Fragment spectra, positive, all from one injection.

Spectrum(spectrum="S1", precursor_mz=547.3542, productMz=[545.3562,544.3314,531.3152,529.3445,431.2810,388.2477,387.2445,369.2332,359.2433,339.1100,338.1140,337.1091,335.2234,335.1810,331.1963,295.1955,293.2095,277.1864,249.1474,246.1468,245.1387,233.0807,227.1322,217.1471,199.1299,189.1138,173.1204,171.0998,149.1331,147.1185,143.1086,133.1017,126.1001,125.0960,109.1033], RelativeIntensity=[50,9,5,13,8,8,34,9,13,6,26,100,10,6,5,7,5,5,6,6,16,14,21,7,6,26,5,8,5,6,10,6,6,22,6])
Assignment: Tentative composition C28H51O10+. This scan alone may not settle the call. RT 5.6 min.

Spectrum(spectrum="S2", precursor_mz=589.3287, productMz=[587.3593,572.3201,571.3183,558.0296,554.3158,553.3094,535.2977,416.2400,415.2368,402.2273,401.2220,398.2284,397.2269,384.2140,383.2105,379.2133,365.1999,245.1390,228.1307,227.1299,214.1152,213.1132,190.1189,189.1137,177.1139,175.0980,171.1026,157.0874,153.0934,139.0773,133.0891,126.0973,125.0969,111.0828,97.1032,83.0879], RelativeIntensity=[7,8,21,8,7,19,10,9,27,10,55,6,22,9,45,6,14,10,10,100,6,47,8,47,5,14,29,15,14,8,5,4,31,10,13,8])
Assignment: Tentative composition C29H49O12+. Another ion of the same compound would help confirm this. Confidence 0.75. RT 5.6 min.
Assigned peaks: 97.1032: C7H13+; 125.0969: C8H13O+; 139.0773: C8H11O2+; 157.0874: C8H13O3+; 171.1026: C9H15O3+; 175.0980: C8H15O4+; 177.1139: C8H17O4+; 189.1137: C9H17O4+; 213.1132: C11H17O4+; 227.1299: C12H19O4+; 245.1390: C12H21O5+; 365.1999: C20H29O6+; 379.2133: C21H31O6+; 383.2105: C20H31O7+; 397.2269: C21H33O7+; 401.2220: C20H33O8+; 415.2368: C21H35O8+; 571.3183: C29H47O11+

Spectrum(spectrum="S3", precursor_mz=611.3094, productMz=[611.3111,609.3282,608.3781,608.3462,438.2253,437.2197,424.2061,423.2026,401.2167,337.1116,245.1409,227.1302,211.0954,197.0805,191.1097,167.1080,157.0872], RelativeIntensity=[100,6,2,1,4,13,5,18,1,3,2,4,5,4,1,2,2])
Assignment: Tentative composition C29H48NaO12+. RT 5.6 min.
Assigned peaks: 157.0872: C8H13O3+; 167.1080: C10H15O2+; 227.1302: C12H19O4+; 245.1409: C12H21O5+; 611.3111: C29H48NaO12+ (precursor)

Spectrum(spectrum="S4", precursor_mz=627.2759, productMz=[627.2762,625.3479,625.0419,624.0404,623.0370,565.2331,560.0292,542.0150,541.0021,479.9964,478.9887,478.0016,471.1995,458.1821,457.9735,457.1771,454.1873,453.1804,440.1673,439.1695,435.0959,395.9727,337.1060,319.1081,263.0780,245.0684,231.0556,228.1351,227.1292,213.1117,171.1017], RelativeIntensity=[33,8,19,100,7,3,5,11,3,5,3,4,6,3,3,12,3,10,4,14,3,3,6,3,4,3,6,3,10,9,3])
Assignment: Tentative composition C29H48KO12+. Another ion of the same compound would help confirm this. Much of the strong signal is not assigned to this ion. RT 5.6 min.

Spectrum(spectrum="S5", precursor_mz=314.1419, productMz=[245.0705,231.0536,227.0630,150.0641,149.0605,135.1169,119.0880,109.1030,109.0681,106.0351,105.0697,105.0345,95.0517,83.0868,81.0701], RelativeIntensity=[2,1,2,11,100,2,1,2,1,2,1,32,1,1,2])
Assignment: Tentative composition C18H20NO4+. This scan alone may not settle the call. Confidence 0.72. RT 5.7 min.
Assigned peaks: 105.0345: C7H5O+; 149.0605: C9H9O2+

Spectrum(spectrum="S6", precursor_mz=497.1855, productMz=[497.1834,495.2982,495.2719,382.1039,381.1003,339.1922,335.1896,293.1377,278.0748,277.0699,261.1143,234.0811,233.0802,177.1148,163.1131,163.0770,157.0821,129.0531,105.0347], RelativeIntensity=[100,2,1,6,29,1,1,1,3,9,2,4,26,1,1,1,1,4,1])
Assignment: C25H30NaO9+; most likely C25H30O9 as [M+Na]+. No structure assigned. RT 5.7 min.

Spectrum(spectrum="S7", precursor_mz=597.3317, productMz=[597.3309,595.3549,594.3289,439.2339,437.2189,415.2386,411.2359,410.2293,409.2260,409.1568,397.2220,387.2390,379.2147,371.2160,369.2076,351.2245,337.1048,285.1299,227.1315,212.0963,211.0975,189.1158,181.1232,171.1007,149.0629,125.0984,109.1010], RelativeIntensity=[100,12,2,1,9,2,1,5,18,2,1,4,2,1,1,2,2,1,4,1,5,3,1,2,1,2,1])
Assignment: Tentative composition C29H50NaO11+. RT 5.7 min.
Assigned peaks: 109.1010: C8H13+; 181.1232: C11H17O2+; 211.0975: C11H15O4+; 371.2160: C21H32NaO4+; 379.2147: C21H31O6+; 409.2260: C22H33O7+; 437.2189: C21H34NaO8+; 597.3309: C29H50NaO11+ (precursor)

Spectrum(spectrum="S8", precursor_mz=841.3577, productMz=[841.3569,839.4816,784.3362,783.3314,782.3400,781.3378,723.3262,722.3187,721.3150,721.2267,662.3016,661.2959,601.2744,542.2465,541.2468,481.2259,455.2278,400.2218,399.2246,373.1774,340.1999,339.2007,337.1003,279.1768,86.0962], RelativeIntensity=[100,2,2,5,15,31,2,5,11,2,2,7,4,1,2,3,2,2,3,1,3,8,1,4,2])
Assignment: Precursor loses C2H4O2 to 781.3378, C6H12O6 to 661.2959. Low-mass fragments fit 86.0962 C5H12N+. RT 5.7 min.

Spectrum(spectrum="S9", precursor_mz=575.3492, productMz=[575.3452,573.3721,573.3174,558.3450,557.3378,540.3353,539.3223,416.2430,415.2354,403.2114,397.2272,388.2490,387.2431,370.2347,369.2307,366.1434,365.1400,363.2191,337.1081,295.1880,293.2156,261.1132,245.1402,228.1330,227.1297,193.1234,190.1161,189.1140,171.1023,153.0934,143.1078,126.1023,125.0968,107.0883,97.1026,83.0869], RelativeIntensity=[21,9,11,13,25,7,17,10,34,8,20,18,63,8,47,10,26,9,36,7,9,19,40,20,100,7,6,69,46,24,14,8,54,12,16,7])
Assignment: Tentative composition C29H51O11+. RT 5.7 min.
Assigned peaks: 83.0869: C6H11+; 97.1026: C7H13+; 125.0968: C8H13O+; 143.1078: C8H15O2+; 171.1023: C9H15O3+; 189.1140: C9H17O4+; 193.1234: C12H17O2+; 227.1297: C12H19O4+; 245.1402: C12H21O5+; 261.1132: C15H17O4+; 295.1880: C17H27O4+; 369.2307: C20H33O6+; 387.2431: C20H35O7+; 397.2272: C21H33O7+; 415.2354: C21H35O8+; 539.3223: C29H47O9+; 557.3378: C29H49O10+; 575.3452: C29H51O11+ (precursor)

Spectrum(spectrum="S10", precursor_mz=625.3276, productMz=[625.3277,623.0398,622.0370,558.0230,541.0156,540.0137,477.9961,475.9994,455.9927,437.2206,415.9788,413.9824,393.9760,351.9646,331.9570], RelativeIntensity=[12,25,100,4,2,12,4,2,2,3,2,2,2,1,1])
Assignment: Tentative composition C30H50NaO12+. This scan alone may not settle the call. Much of the strong signal is not assigned to this ion. RT 5.8 min.

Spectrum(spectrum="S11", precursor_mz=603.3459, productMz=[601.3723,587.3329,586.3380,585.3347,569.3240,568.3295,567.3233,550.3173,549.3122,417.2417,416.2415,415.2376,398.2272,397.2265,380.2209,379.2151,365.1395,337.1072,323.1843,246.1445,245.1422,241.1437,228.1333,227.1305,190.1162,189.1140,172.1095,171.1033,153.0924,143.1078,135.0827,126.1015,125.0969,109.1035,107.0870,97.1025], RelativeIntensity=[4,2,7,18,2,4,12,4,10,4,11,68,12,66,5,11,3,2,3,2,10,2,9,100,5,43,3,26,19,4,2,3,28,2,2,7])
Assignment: Tentative composition C30H51O12+. RT 5.8 min.
Assigned peaks: 97.1025: C7H13+; 125.0969: C8H13O+; 153.0924: C9H13O2+; 171.1033: C9H15O3+; 189.1140: C9H17O4+; 227.1305: C12H19O4+; 379.2151: C21H31O6+; 397.2265: C21H33O7+; 415.2376: C21H35O8+; 549.3122: C30H45O9+; 567.3233: C30H47O10+; 585.3347: C30H49O11+

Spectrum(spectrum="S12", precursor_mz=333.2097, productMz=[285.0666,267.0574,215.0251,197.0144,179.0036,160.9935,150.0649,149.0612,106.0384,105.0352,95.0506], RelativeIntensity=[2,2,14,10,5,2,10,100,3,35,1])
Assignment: Tentative composition C20H29O4+. The call may need more than this one scan. Confidence 0.58. RT 6.0 min.
Assigned peaks: 105.0352: C7H5O+; 149.0612: C9H9O2+

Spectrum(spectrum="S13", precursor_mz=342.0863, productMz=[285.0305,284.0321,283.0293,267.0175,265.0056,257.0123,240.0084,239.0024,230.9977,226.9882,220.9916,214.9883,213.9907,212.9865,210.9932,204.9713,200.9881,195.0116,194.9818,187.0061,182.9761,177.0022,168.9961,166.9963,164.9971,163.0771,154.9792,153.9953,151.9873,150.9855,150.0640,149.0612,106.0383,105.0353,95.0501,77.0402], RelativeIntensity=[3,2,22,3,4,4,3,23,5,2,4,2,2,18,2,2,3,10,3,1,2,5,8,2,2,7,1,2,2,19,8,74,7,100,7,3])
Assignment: Candidate ion formulas, none certain: C10H21N3O6PS+ 0.25; C11H21ClN3O5S+ 0.22. RT 6.0 min.

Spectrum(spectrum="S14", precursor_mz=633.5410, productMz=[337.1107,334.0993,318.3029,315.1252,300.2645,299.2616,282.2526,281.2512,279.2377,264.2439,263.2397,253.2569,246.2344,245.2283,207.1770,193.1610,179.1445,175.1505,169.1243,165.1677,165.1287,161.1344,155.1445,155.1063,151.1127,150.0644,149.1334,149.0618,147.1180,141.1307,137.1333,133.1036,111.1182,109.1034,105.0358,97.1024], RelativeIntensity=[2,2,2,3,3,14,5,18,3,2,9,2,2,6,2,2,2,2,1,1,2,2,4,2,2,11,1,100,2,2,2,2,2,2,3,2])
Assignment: Candidate ion formulas, none certain: C35H73N2O7+ 0.15. RT 6.1 min.

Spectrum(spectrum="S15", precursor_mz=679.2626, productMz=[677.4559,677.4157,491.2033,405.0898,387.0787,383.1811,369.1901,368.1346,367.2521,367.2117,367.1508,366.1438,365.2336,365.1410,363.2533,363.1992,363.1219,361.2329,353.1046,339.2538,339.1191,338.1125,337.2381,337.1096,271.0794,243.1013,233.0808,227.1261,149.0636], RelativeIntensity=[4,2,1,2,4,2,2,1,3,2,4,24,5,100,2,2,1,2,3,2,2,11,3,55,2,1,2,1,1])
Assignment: Candidate ion formulas, none certain: C33H43O15+ 0.34. RT 6.2 min.

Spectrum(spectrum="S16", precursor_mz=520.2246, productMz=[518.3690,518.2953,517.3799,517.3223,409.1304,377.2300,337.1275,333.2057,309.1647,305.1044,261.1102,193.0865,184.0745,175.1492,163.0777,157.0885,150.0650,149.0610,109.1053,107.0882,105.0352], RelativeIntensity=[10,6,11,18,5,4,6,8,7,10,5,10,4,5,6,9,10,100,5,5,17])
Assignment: C26H34NO10+; most likely C26H30O10 as [M+NH4]+. No structure assigned. Likely class: Benzene and substituted derivatives. This scan alone may not settle the call. Confidence 0.83. RT 6.3 min.
Structure candidates for C26H30O10 [M+NH4]+, most likely first: 0.19 O=C(CCC(=O)OCCOCCOC(=O)c1ccccc1)OCCOCCOC(=O)c1ccccc1 (in silico); 0.81 something else
Assigned peaks: 105.0352: C7H5O+; 149.0610: C9H9O2+; 175.1492: C13H19+; 184.0745: C12H10NO+; 193.0865: C11H13O3+; 261.1102: C15H17O4+; 305.1044: C16H17O6+; 309.1647: C24H21+; 333.2057: C20H29O4+; 337.1275: C17H21O7+; 409.1304: C23H21O7+

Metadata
Source: Homo sapiens
Mass spectrometer: maXis
Preparation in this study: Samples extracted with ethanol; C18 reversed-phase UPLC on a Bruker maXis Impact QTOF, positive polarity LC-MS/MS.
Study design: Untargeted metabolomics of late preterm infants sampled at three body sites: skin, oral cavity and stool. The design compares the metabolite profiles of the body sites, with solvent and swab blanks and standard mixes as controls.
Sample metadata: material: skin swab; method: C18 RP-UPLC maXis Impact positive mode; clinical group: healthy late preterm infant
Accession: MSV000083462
